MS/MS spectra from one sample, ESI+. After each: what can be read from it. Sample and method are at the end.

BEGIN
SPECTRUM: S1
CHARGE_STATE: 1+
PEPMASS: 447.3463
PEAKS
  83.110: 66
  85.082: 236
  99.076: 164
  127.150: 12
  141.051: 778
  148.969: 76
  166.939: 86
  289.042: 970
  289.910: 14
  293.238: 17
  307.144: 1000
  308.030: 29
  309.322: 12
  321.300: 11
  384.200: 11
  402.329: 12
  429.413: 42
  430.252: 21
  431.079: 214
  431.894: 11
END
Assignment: Best ion formula, uncertain: C28H47O4+. This scan alone may not settle the call. Some main peaks are unassigned, so the spectrum may be mixed. RT = 39.8 min

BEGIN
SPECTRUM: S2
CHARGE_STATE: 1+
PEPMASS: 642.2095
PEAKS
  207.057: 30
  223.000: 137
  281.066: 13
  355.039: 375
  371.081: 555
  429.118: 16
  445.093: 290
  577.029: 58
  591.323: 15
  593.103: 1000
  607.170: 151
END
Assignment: Reads as siloxane background ion. This scan alone may not settle the call. Confidence 0.93. RT = 38.7 min

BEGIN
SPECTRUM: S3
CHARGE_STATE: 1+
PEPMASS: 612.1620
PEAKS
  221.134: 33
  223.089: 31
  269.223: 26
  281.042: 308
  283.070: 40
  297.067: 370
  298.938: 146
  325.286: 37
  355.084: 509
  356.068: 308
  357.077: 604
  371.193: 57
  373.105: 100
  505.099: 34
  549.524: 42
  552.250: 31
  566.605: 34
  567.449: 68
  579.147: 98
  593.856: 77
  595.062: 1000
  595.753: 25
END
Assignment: Reads as siloxane background ion. This scan alone may not settle the call. Confidence 0.93. RT = 39.8 min

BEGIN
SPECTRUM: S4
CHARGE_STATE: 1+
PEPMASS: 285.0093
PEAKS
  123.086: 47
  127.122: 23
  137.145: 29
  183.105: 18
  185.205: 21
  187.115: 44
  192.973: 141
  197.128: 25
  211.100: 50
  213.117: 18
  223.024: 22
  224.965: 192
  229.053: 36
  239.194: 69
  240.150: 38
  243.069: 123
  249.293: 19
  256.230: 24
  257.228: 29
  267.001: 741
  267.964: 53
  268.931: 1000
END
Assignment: Reads as inorganic or metal-containing ion. This scan alone may not settle the call. Confidence 0.78. RT = 39.0 min

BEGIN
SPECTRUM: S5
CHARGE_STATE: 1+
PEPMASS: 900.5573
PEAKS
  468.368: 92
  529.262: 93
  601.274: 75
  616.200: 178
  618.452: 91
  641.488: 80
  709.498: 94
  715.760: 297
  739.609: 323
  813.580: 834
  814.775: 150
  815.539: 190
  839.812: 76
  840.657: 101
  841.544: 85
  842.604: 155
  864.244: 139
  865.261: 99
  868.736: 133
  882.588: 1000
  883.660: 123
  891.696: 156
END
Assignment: Best ion formula, uncertain: C47H83NO13P+. Another ion of the same compound would help confirm this. Some main peaks are unassigned, so the spectrum may be mixed. RT = 39.2 min

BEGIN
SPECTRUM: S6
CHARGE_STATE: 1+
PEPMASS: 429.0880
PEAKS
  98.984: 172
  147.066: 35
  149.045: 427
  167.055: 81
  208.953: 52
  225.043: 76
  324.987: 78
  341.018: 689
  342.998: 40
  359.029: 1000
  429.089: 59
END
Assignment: Reads as siloxane background ion. Confidence 0.95. RT = 39.1 min

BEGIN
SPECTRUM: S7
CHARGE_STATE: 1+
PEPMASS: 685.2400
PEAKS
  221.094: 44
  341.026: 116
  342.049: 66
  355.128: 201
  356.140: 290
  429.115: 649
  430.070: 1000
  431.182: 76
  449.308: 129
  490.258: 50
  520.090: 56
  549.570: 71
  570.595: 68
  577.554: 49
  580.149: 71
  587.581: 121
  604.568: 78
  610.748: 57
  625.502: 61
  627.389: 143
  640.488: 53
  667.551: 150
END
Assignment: Ranked ion formulas (unconfirmed): C25H41N4O18+ (56% of fragment height). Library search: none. RT = 38.8 min

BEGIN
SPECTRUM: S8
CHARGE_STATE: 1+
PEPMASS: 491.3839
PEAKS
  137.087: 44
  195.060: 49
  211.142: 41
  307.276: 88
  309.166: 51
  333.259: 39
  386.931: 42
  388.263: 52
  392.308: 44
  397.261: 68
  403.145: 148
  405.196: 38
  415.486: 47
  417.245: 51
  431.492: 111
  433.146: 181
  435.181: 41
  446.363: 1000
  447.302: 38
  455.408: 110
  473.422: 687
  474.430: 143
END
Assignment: Precursor loses HCl to 455.408, CH3NO to 446.363. No confident formula. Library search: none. RT = 38.2 min

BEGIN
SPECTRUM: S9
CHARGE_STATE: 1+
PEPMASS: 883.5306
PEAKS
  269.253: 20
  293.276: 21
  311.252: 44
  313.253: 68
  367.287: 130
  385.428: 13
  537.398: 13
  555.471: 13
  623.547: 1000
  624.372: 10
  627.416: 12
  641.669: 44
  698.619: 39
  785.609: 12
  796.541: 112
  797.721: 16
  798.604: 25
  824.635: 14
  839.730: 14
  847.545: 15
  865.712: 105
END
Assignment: Composition C47H80O13P+; not identified further. This scan alone may not settle the call. RT = 38.3 min

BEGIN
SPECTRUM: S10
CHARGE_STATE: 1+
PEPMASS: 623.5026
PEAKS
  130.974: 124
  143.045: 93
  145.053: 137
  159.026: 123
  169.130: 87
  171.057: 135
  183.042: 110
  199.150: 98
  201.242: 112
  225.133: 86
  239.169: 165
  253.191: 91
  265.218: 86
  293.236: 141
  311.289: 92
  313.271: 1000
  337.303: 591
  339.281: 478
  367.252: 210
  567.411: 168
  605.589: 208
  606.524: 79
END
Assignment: Composition C41H67O4+; not identified further. This scan alone may not settle the call. Some main peaks are unassigned, so the spectrum may be mixed. RT = 38.2 min

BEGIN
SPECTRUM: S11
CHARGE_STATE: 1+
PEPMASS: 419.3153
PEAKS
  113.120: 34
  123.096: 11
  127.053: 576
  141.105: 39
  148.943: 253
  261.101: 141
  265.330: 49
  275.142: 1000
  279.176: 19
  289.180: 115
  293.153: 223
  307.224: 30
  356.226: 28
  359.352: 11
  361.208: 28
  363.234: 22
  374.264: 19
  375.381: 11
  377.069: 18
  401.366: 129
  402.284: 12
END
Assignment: Best ion formula, uncertain: C26H43O4+. This scan alone may not settle the call. Some main peaks are unassigned, so the spectrum may be mixed. RT = 38.5 min

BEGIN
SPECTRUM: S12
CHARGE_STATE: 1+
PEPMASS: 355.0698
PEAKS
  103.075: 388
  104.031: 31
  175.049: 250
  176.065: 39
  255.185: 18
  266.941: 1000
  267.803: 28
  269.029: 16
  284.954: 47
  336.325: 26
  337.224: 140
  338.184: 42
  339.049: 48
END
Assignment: Reads as siloxane background ion. This scan alone may not settle the call. Confidence 0.93. RT = 38.9 min

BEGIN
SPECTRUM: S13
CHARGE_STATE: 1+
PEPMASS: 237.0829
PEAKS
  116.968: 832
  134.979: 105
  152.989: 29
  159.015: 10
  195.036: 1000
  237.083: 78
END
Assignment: Probably not a sample metabolite as such: calcium adduct ion, CaC8H21O3S+. Confidence 0.93. RT = 38.6 min

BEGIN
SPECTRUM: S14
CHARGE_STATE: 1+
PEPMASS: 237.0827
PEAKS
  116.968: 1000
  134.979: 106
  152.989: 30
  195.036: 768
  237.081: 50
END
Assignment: Probably not a sample metabolite as such: calcium adduct ion, CaC8H21O3S+. Confidence 0.93. RT = 39.6 min

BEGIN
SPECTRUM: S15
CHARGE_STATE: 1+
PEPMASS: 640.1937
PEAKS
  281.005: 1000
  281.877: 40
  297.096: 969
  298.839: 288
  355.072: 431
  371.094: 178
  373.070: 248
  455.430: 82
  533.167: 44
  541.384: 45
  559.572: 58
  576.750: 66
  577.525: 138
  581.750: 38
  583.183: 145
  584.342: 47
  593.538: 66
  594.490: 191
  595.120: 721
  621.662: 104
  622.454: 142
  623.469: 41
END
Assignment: Reads as siloxane background ion. This scan alone may not settle the call. Confidence 0.82. RT = 39.8 min

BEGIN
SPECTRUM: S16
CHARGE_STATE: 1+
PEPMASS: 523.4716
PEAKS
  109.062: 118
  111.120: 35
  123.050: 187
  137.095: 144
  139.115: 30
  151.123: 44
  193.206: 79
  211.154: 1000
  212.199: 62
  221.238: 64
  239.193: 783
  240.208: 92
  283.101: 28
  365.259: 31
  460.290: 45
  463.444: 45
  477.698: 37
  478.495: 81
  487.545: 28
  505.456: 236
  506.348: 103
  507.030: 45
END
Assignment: Composition C33H63O4+; not identified further. This scan alone may not settle the call. RT = 38.6 min

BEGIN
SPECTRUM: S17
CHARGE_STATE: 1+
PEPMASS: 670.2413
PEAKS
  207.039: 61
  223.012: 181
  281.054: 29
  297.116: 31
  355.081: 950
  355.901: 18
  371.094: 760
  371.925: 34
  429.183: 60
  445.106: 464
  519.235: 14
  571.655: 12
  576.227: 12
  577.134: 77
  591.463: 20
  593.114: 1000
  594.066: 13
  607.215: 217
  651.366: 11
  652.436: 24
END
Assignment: Reads as siloxane background ion. This scan alone may not settle the call. Confidence 0.93. RT = 38.7 min

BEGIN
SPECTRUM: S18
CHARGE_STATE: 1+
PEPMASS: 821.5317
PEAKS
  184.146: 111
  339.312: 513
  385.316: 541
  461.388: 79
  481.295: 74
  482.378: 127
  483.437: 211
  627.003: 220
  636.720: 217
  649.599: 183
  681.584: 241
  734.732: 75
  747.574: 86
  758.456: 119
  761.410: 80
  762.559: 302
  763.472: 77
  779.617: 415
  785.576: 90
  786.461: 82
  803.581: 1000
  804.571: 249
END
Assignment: Best ion formula, uncertain: C46H78O10P+. This scan alone may not settle the call. Some main peaks are unassigned, so the spectrum may be mixed. RT = 38.0 min

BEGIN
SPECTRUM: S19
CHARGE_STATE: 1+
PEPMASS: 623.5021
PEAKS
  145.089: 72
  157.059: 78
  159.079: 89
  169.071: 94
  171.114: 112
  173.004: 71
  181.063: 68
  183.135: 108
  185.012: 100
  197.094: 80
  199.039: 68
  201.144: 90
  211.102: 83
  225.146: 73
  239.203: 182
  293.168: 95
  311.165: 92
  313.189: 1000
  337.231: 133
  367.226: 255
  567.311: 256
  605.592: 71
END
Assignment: Composition C41H67O4+; not identified further. This scan alone may not settle the call. Some main peaks are unassigned, so the spectrum may be mixed. RT = 39.3 min

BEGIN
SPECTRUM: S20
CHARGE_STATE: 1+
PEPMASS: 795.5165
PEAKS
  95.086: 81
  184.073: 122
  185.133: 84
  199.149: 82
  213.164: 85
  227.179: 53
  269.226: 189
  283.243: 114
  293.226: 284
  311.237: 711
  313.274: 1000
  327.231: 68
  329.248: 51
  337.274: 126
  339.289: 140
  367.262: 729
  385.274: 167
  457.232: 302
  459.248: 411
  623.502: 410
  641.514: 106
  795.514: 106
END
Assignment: Ion C44H76O10P+, likely [M+H-H2O]+ of C44H77O11P; structure open. Class: Glycerophospholipids. Confidence 0.96. RT = 40.0 min.
Peak formulas, by exact mass: m/z 795.514 C44H76O10P+ (precursor); m/z 385.274 C25H37O3+; m/z 339.289 C21H39O3+; m/z 337.274 C21H37O3+; m/z 329.248 C22H33O2+; m/z 313.274 C19H37O3+; m/z 311.237 C22H31O+; m/z 293.226 C22H29+; m/z 283.243 C21H31+; m/z 269.226 C20H29+; m/z 227.179 C17H23+; m/z 213.164 C16H21+; m/z 199.149 C15H19+; m/z 185.133 C14H17+; m/z 184.073 C9H12O4+•; m/z 95.086 C7H11+

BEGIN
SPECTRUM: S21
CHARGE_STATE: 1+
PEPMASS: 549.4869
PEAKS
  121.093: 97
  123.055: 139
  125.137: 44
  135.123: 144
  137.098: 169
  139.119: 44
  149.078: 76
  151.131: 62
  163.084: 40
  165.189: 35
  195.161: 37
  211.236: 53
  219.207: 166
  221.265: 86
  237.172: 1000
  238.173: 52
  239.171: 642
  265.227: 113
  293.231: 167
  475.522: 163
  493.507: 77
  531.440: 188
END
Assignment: Composition C35H65O4+; not identified further. This scan alone may not settle the call. RT = 39.9 min

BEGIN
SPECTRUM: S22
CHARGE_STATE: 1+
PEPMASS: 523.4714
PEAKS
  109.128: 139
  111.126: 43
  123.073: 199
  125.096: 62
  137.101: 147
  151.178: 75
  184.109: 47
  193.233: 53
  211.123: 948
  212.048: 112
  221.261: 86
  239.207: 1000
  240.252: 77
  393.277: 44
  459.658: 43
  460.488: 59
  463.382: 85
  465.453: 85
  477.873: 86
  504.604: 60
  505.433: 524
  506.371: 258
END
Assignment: Composition C33H63O4+; not identified further. This scan alone may not settle the call. RT = 39.7 min

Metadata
Sample origin: Mus musculus
Mass spectrometer: LTQ Orbitrap Velos
Study design: Mouse lungs were collected after infection with wild-type H7N9 influenza virus, mutant H7N9 viruses or mock inoculum. Lipidomics was measured at 1, 2, 4 and 7 days post infection to follow the host lipid response over time.
Preparation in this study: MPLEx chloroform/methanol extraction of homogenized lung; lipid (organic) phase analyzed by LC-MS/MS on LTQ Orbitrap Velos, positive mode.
Sample: time: 4 days; method: lipidomics LC-MS/MS positive mode, LTQ Orbitrap Velos; material: lung
Title: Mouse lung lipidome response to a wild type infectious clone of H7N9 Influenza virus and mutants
Keywords: omics, lipidomics, H7N9
Repository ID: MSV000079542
